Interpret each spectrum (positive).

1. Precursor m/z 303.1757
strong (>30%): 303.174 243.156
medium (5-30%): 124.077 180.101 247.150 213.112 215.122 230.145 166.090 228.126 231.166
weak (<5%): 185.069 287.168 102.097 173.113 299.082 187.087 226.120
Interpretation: By mass alone: 124.077 C7H10NO+. No formula scored well. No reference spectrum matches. RT 4.2 min.

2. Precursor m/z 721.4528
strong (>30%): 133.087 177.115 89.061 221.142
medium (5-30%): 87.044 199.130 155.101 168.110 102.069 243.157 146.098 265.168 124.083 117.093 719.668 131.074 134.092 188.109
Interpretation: By mass alone: 89.061 C4H9O2+, 87.044 C4H7O2+. No formula scored well. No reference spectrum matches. RT 4.2 min.

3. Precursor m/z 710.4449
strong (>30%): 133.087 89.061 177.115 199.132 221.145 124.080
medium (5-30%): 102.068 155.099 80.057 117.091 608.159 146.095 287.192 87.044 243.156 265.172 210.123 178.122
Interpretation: By mass alone: 89.061 C4H9O2+, 87.044 C4H7O2+. No formula scored well. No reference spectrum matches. RT 4.2 min.

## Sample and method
Sample origin: Homo sapiens
Instrument: impact
Time: day 18
Material: feces
Clinical group: healthy
Method: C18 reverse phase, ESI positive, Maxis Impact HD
Extract: ethanol-water (9:1)
Dataset: Malawi Legume Study
Accession: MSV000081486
